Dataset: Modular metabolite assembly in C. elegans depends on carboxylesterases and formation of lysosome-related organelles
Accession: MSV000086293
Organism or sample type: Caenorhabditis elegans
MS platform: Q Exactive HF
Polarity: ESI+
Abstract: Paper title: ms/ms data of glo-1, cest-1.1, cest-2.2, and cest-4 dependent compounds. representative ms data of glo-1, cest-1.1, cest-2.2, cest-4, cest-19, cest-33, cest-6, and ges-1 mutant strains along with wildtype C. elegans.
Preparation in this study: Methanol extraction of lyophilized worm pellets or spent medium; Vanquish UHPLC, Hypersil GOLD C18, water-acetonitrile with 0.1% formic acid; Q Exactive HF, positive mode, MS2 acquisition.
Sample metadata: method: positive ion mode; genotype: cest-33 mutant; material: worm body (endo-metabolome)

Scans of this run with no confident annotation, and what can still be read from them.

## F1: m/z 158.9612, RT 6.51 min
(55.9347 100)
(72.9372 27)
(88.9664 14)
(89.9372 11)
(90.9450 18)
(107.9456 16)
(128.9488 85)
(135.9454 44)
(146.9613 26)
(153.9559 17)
Reads as inorganic or metal-containing ion. Estimated probability 0.80.

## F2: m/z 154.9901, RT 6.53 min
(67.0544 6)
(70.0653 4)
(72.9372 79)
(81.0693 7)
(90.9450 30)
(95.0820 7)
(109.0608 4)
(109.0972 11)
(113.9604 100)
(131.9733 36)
Reads as inorganic or metal-containing ion. Estimated probability 0.80.

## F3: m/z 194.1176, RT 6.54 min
(58.0655 20) = C3H8N+
(107.0444 7)
(135.0430 87) = C8H7O2+ (loss of C3H9N)
(194.1176 100) = C11H16NO2+ precursor
[M]+ of C11H16NO2; best candidate, uncertain: (4-carboxyphenyl)methyl-trimethylazanium, C[N+](C)(C)Cc1ccc(C(=O)O)cc1. Estimated probability 0.58.
Candidates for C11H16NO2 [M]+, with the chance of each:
(4-carboxyphenyl)methyl-trimethylazanium, C[N+](C)(C)Cc1ccc(C(=O)O)cc1 (0.58)
(3-carboxyphenyl)methyl-trimethylazanium, C[N+](C)(C)Cc1cccc(C(=O)O)c1 (0.06)
something else (0.36)

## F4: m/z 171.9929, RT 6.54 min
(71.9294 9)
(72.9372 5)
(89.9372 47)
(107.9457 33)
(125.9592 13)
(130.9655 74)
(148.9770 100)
Reads as inorganic or metal-containing ion. Estimated probability 0.80.

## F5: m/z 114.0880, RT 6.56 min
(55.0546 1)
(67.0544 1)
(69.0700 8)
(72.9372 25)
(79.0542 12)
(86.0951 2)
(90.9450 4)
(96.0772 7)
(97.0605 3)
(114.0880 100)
Precursor loses NH3 to 97.0605, H2O to 96.0772. No confident formula. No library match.

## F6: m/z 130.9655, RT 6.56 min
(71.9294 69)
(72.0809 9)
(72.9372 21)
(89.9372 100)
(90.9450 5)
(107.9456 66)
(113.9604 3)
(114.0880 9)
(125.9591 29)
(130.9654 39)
Reads as inorganic or metal-containing ion. Estimated probability 0.80.

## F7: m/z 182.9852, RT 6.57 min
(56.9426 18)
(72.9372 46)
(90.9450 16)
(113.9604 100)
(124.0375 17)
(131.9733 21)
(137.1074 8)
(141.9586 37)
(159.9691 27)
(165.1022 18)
Reads as inorganic or metal-containing ion. Estimated probability 0.80.

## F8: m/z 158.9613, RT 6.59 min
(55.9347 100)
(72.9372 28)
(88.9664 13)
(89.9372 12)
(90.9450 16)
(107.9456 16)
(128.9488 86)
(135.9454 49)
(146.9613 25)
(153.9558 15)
Reads as inorganic or metal-containing ion. Estimated probability 0.80.

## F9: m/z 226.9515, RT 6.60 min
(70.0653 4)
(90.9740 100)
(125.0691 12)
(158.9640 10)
Reads as salt cluster ion (C3H3O6Na4+). Estimated probability 0.97.

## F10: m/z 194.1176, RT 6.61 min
(58.0654 21) = C3H8N+
(107.0444 8)
(135.0430 87) = C8H7O2+ (loss of C3H9N)
(194.1174 100) = C11H16NO2+ precursor
[M]+ of C11H16NO2; best candidate, uncertain: (4-carboxyphenyl)methyl-trimethylazanium, C[N+](C)(C)Cc1ccc(C(=O)O)cc1. Estimated probability 0.58.
Candidates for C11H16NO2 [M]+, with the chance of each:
(4-carboxyphenyl)methyl-trimethylazanium, C[N+](C)(C)Cc1ccc(C(=O)O)cc1 (0.58)
(3-carboxyphenyl)methyl-trimethylazanium, C[N+](C)(C)Cc1cccc(C(=O)O)c1 (0.06)
something else (0.36)

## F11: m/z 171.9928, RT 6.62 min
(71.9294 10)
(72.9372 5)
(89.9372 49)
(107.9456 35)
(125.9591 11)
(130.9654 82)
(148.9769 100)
Reads as inorganic or metal-containing ion. Estimated probability 0.80.

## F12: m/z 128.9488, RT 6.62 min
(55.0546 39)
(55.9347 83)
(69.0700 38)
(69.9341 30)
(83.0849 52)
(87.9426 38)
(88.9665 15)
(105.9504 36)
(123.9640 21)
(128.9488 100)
No confident formula. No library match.

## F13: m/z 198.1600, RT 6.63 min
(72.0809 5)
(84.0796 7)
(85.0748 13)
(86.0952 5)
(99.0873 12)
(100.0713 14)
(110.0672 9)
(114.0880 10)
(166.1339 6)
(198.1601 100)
Tentative composition C10H20N3O+.

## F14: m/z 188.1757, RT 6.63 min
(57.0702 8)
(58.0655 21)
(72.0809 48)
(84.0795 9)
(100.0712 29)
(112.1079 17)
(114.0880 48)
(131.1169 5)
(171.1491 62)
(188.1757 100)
Tentative composition C9H22N3O+. Another ion of the same compound would help confirm this.

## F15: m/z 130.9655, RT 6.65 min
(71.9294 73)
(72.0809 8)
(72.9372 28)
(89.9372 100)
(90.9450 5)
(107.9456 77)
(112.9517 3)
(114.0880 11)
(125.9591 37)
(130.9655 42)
Reads as inorganic or metal-containing ion. Estimated probability 0.80.

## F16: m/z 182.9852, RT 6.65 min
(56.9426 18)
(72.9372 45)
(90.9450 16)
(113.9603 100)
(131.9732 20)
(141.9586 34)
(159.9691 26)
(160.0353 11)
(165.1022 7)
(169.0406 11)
Reads as inorganic or metal-containing ion. Estimated probability 0.80.

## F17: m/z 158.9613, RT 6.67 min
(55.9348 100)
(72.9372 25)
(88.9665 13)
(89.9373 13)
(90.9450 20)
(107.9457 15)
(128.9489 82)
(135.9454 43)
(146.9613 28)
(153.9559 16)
Reads as inorganic or metal-containing ion. Estimated probability 0.80.

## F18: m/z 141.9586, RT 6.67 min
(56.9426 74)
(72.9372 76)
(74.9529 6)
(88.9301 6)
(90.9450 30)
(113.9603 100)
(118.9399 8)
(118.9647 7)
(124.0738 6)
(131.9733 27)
Reads as inorganic or metal-containing ion. Estimated probability 0.80.

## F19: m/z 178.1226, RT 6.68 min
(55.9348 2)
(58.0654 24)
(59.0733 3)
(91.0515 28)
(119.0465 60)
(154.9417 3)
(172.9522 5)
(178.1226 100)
Tentative composition C11H16NO+. Another ion of the same compound would help confirm this.

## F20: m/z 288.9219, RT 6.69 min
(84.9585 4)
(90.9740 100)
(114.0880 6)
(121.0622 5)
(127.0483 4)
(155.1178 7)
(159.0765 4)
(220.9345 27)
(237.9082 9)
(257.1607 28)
Reads as inorganic or metal-containing ion. Estimated probability 0.80.

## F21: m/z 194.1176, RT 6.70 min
(58.0655 17) = C3H8N+
(107.0444 6)
(135.0431 70) = C8H7O2+ (loss of C3H9N)
(194.1176 100) = C11H16NO2+ precursor
[M]+ of C11H16NO2; best candidate, uncertain: (4-carboxyphenyl)methyl-trimethylazanium, C[N+](C)(C)Cc1ccc(C(=O)O)cc1. Estimated probability 0.58.
Candidates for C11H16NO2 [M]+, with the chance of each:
(4-carboxyphenyl)methyl-trimethylazanium, C[N+](C)(C)Cc1ccc(C(=O)O)cc1 (0.58)
(3-carboxyphenyl)methyl-trimethylazanium, C[N+](C)(C)Cc1cccc(C(=O)O)c1 (0.06)
something else (0.36)

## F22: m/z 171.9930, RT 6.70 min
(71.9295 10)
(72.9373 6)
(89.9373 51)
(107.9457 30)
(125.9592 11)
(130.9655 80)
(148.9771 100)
Reads as inorganic or metal-containing ion. Estimated probability 0.80.

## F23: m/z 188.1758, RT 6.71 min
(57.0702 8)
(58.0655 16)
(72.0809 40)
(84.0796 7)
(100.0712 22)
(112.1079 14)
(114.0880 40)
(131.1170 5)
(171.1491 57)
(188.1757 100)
Tentative composition C9H22N3O+. Another ion of the same compound would help confirm this.

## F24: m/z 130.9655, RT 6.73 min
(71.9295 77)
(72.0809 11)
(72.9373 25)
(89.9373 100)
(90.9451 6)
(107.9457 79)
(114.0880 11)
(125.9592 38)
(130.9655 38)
Reads as inorganic or metal-containing ion. Estimated probability 0.80.

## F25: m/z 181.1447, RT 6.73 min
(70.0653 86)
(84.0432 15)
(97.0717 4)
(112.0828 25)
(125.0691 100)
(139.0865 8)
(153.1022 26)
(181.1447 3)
The ion is C9H17N4+.

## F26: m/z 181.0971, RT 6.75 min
(70.0653 14) = C4H8N+
(84.0432 3) = C4H6NO+ (loss of C5H7NO)
(97.0717 1)
(98.0557 1)
(112.0828 5)
(125.0691 17) = C6H9N2O+ (loss of C3H4O)
(139.0867 1)
(153.1022 5)
(181.0971 100) = C9H13N2O2+ precursor
The ion is C9H13N2O2+. This scan alone may not settle the call. Estimated probability 0.97.

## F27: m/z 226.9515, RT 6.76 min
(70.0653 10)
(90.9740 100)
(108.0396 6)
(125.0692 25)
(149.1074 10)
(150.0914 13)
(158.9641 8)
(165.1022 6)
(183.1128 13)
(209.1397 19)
Reads as salt cluster ion (C3H3O6Na4+). This scan alone may not settle the call. Estimated probability 0.95.

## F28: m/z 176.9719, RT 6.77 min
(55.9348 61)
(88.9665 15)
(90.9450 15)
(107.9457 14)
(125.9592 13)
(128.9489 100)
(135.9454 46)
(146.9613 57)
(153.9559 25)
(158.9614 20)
Reads as inorganic or metal-containing ion. Estimated probability 0.80.

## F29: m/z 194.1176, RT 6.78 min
(58.0655 20) = C3H8N+
(107.0444 6)
(135.0431 80) = C8H7O2+ (loss of C3H9N)
(194.1176 100) = C11H16NO2+ precursor
[M]+ of C11H16NO2; best candidate, uncertain: (4-carboxyphenyl)methyl-trimethylazanium, C[N+](C)(C)Cc1ccc(C(=O)O)cc1. Estimated probability 0.58.
Candidates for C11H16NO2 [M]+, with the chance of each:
(4-carboxyphenyl)methyl-trimethylazanium, C[N+](C)(C)Cc1ccc(C(=O)O)cc1 (0.58)
(3-carboxyphenyl)methyl-trimethylazanium, C[N+](C)(C)Cc1cccc(C(=O)O)c1 (0.06)
something else (0.36)

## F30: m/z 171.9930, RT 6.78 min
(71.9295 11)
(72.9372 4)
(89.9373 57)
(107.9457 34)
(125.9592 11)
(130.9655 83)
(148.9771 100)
Reads as inorganic or metal-containing ion. Estimated probability 0.80.

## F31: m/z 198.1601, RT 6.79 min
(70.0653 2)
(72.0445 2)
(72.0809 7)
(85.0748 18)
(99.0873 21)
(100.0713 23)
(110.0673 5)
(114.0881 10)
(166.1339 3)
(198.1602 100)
Tentative composition C10H20N3O+.

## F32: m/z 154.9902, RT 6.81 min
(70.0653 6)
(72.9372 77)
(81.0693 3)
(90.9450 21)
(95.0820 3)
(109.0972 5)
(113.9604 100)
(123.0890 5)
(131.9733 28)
Reads as inorganic or metal-containing ion. Estimated probability 0.80.

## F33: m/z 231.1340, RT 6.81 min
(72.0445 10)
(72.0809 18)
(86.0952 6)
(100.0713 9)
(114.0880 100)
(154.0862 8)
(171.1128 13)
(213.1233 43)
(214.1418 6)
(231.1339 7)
Tentative composition C10H19N2O4+. Another ion of the same compound would help confirm this.

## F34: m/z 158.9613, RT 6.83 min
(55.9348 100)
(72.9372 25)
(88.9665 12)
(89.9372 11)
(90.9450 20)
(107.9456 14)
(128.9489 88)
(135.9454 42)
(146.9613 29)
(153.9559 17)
Reads as inorganic or metal-containing ion. Estimated probability 0.80.
